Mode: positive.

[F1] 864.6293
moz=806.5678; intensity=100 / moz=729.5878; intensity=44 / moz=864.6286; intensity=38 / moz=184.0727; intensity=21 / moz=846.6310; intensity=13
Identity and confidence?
Best ion formula, uncertain: C46H88NO13+. What was isolated is the M+2 isotope of that ion. RT = 362 s

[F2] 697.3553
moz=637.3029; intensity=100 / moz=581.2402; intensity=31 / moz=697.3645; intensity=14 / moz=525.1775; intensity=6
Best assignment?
Ranked ion formulas (unconfirmed): C39H53O11+ 0.12. RT = 163 s

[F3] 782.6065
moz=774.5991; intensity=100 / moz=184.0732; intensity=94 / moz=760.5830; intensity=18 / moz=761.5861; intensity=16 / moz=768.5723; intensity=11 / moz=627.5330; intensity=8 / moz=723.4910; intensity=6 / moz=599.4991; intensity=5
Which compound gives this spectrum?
Fragment formulas: 627.5330 C41H71O4+, 599.4991 C39H67O4+, 184.0732 C5H15NO4P+. Best ion formula, uncertain: C45H85NO7P+. RT = 425 s

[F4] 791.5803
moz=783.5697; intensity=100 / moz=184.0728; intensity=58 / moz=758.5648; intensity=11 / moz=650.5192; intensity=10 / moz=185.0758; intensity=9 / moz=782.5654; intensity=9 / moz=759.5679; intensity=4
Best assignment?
Best ion formula, uncertain: C46H81NO7P+. What was isolated is the M+1 isotope of that ion. RT = 385 s

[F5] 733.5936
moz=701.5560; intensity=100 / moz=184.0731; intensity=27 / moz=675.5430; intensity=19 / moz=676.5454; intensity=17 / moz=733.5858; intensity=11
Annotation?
Ranked ion formulas (unconfirmed): C40H81N2O9+ 0.17. RT = 317 s

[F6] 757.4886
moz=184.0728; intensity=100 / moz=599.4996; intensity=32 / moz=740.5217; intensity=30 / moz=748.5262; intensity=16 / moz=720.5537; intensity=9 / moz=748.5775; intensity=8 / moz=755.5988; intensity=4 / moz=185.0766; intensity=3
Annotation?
Ranked ion formulas (unconfirmed): C44H69O10+ 0.09. RT = 387 s

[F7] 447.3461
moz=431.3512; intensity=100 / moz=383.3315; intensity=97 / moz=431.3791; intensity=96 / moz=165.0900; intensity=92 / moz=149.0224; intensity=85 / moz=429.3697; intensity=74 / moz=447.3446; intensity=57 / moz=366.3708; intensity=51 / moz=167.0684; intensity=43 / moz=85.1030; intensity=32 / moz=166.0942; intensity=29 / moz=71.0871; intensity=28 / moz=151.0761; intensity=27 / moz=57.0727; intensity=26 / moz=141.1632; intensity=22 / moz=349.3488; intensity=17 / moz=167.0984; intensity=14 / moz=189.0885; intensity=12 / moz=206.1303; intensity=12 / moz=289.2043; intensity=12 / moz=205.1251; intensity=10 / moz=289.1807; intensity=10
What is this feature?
The ion is C28H47O4+. RT = 332 s

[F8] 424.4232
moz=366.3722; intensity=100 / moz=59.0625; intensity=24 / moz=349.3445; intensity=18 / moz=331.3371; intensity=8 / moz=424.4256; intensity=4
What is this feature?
Ranked ion formulas (unconfirmed): C26H54N3O+ 0.13. RT = 326 s

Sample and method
Organism or sample type: Homo sapiens
Study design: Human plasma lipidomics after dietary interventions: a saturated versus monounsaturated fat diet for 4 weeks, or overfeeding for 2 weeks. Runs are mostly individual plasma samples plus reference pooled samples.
Material: plasma
Dataset: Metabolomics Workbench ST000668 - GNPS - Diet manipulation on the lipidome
Keywords: Metabolomics Workbench, ST000668, MS analysis
Accession: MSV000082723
